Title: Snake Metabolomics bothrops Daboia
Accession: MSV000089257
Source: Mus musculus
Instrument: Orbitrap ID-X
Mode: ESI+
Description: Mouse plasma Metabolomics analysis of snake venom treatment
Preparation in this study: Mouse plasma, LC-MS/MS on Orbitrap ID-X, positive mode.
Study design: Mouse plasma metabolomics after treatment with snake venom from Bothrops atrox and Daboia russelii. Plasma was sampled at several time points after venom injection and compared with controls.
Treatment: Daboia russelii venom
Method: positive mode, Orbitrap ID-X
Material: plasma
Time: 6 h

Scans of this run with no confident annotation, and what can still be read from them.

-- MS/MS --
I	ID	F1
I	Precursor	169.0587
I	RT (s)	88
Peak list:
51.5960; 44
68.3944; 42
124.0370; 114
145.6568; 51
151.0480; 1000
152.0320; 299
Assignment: Best structure, with high confidence: Glutamine, NC(=O)CCC(N)C(=O)O (C5H10N2O3, [M+Na]+). Likely class: Carboxylic acids and derivatives.
Ranked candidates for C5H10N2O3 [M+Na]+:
- Glutamine, NC(=O)CCC(N)C(=O)O (94%)
- other (6%)
Assigned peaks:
- 152.0320 = C5H7NNaO3+ (loss of NH3)
- 151.0480 = C5H8N2NaO2+ (loss of H2O)
- 124.0370 = C4H7NNaO2+ (loss of CH3NO)

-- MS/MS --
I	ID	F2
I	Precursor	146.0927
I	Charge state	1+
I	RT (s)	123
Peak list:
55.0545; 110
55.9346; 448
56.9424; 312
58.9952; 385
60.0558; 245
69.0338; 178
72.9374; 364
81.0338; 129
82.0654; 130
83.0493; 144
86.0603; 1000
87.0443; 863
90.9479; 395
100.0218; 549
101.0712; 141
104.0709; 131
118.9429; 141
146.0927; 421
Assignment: Likely formula C5H11N3O2 ([M+H]+, ion C5H12N3O2+).

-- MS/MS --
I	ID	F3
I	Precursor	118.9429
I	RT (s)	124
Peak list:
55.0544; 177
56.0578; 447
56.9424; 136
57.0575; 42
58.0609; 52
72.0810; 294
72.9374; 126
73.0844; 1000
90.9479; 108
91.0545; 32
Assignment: Likely inorganic or metal-containing ion. This scan alone may not settle the call.

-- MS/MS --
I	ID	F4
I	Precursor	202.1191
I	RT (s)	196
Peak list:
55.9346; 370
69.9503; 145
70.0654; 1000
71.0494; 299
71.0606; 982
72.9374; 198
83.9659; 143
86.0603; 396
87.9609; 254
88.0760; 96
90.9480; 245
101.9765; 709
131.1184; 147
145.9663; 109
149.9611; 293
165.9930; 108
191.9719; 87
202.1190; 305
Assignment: Tentatively 2-Oxo-5-(3,3-dimethylguanidine-1-yl)pentanoic acid, CN(C)C(N)=NCCCC(=O)C(=O)O or a related isomer (C8H15N3O3, [M+H]+). Likely class: Carboxylic acids and derivatives.
Ranked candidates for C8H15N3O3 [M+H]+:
- 2-Oxo-5-(3,3-dimethylguanidine-1-yl)pentanoic acid, CN(C)C(N)=NCCCC(=O)C(=O)O (44%)
- 5-(3,3'-dimethylguanidino)-2-oxopentanoate, CN=C(NC)NCCCC(=O)C(=O)O (23%)
- other (33%)
Assigned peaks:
- 202.1190 = precursor
- 131.1184 = C6H15N2O+ (loss of C2HNO2)
- 88.0760 = C4H10NO+
- 86.0603 = C4H8NO+
- 71.0606 = C3H7N2+
- 71.0494 = C4H7O+
- 70.0654 = C4H8N+

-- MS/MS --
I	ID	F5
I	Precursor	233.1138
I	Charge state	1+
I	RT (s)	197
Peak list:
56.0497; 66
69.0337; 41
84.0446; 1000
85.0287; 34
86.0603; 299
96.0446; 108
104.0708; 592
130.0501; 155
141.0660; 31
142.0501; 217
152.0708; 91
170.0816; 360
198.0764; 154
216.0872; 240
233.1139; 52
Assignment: Tentatively CC(CNC(=O)CCC(N)C(=O)O)C(=O)O (C9H16N2O5, [M+H]+). Likely class: Carboxylic acids and derivatives.
Ranked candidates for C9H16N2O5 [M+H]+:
- CC(CNC(=O)CCC(N)C(=O)O)C(=O)O (54%)
- gamma-Glutamyl-GABA, NC(CCC(=O)NCCCC(=O)O)C(=O)O (14%)
- other (32%)
Assigned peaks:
- 233.1139 = precursor
- 216.0872 = C9H14NO5+ (loss of NH3)
- 198.0764 = C9H12NO4+ (loss of H2O + NH3)
- 170.0816 = C8H12NO3+ (loss of CH5NO2)
- 152.0708 = C8H10NO2+ (loss of CH7NO3)
- 142.0501 = C6H8NO3+ (loss of C3H9NO2)
- 130.0501 = C5H8NO3+
- 104.0708 = C4H10NO2+
- 96.0446 = C5H6NO+
- 86.0603 = C4H8NO+
- 84.0446 = C4H6NO+
- 69.0337 = C4H5O+
- 56.0497 = C3H6N+

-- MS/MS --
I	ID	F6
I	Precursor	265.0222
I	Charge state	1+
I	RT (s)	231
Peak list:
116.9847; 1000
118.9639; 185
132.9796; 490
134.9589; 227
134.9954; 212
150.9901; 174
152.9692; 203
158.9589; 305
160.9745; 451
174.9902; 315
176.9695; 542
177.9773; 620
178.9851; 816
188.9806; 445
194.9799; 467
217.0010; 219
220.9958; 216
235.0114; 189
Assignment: Likely inorganic or metal-containing ion.

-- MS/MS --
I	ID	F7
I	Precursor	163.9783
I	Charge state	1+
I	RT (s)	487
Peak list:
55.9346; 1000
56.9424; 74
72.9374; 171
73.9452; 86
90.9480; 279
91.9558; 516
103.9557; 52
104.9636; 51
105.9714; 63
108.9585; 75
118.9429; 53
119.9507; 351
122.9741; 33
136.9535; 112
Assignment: Likely inorganic or metal-containing ion.

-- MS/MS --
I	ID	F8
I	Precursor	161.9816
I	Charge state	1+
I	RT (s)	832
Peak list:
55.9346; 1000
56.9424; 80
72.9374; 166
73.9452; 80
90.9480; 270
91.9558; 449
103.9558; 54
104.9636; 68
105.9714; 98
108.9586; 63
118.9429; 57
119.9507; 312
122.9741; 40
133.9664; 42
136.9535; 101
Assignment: Likely inorganic or metal-containing ion.
